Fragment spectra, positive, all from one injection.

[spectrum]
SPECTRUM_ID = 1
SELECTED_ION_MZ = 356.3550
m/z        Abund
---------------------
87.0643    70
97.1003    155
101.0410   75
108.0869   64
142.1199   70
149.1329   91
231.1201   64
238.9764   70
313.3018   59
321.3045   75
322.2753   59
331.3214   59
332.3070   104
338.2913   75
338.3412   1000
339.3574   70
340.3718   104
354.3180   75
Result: Tentative composition C22H46NO2+. Observed at 419 s.
Peaks: 97.1003 C7H13+; 149.1329 C11H17+; 338.3412 C22H44NO+ (loss of H2O)

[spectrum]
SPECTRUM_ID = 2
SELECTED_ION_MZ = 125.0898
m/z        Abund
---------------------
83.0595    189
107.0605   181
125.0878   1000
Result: Likely formula C6H9N3 ([M+H]+, ion C6H10N3+). What was isolated is the M+1 isotope of that ion. Observed at 435 s.

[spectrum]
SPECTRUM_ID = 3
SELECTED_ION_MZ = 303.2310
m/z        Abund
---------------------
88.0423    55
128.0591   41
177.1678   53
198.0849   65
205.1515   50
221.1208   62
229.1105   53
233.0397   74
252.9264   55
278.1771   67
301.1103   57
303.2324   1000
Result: Tentative composition C20H31O2+. This scan alone may not settle the call. Observed at 430 s.

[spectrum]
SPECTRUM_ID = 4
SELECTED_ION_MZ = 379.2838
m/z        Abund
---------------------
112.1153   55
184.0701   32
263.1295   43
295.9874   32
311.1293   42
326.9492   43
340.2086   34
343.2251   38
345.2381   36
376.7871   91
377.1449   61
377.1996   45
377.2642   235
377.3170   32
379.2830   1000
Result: Tentative composition C23H39O4+. This scan alone may not settle the call. Observed at 425 s.

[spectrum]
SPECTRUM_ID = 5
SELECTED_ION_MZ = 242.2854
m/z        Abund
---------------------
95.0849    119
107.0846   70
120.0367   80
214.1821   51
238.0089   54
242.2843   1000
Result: Tentative composition C16H36N+. Observed at 421 s.

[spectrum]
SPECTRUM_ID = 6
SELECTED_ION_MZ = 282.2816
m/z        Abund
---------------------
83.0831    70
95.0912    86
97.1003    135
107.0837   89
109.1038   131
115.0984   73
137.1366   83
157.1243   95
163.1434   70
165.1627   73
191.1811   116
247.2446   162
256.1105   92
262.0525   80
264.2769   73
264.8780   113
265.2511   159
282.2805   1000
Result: The ion is C18H36NO+. This scan alone may not settle the call. Observed at 426 s.

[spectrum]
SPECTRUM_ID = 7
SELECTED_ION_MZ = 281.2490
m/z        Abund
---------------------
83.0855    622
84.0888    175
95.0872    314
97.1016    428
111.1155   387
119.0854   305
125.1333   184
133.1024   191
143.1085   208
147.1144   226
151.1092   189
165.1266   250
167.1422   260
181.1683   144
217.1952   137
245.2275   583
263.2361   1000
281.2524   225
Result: Likely formula C18H32O2 ([M+H]+, ion C18H33O2+). Likely class: Fatty Acyls. Observed at 430 s.
Peaks: 83.0855 C6H11+ (loss of C12H22O2); 97.1016 C7H13+ (loss of C11H20O2); 119.0854 C9H11+ (loss of C9H22O2); 125.1333 C9H17+ (loss of C9H16O2); 133.1024 C10H13+ (loss of C8H20O2); 165.1266 C11H17O+ (loss of C7H16O); 217.1952 C16H25+ (loss of C2H8O2); 245.2275 C18H29+ (loss of 2 H2O); 263.2361 C18H31O+ (loss of H2O)

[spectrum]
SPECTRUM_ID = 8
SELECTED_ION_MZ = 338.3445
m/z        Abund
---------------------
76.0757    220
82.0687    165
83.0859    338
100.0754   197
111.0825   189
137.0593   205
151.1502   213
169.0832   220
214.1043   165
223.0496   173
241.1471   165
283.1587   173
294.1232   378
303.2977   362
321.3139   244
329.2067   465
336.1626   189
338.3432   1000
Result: Tentative composition C22H44NO+. This scan alone may not settle the call. Observed at 418 s.

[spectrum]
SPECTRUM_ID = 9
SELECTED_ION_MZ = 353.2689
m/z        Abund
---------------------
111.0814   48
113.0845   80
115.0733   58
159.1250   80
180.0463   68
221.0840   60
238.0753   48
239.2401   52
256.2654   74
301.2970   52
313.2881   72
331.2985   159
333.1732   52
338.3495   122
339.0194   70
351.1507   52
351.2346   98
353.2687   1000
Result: Tentative composition C21H37O4+. This scan alone may not settle the call. Observed at 422 s.

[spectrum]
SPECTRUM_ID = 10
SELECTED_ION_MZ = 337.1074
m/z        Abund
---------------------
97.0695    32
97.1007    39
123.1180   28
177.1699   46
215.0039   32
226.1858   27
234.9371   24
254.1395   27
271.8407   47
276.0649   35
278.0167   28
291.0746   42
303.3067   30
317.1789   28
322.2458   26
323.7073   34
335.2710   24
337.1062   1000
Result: Tentative composition C18H18NaO5+. This scan alone may not settle the call. Observed at 421 s.

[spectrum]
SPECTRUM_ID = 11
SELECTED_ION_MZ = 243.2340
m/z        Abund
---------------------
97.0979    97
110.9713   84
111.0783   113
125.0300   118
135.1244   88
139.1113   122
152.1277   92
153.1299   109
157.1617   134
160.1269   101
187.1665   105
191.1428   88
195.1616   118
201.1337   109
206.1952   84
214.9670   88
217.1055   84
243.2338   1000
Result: Tentative composition C15H31O2+. This scan alone may not settle the call. Observed at 424 s.

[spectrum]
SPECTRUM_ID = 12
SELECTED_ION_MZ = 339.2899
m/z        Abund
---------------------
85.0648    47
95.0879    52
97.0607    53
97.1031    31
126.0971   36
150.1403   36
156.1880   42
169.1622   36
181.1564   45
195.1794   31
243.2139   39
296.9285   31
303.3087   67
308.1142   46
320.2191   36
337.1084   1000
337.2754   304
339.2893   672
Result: Tentative composition C21H39O3+. This scan alone may not settle the call. Observed at 445 s.

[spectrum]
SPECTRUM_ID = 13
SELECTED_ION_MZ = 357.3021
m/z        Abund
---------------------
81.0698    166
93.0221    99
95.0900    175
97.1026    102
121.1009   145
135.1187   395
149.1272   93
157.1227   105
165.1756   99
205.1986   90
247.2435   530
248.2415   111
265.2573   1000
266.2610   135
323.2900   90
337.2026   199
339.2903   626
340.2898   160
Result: The ion is C21H41O4+. This scan alone may not settle the call. Much of the strong signal is not assigned to this ion. Observed at 431 s.

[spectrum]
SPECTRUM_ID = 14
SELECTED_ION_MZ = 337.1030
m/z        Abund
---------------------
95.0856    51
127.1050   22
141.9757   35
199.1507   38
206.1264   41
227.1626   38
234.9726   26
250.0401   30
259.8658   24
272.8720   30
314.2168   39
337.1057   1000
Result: Tentative composition C18H18NaO5+. This scan alone may not settle the call. Observed at 423 s.

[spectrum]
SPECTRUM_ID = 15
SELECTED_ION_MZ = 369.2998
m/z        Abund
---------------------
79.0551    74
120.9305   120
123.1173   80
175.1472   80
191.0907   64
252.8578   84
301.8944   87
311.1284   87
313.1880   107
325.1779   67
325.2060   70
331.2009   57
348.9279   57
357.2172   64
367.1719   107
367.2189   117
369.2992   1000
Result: Tentative composition C22H41O4+. This scan alone may not settle the call. Observed at 433 s.

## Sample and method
Organism or sample type: Homo sapiens
Instrument: impact
Material: feces
Time: day 24
Method: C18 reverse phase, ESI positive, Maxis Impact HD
Clinical group: healthy
Extract: ethanol-water (9:1)
Project: Malawi Legume Study
Accession: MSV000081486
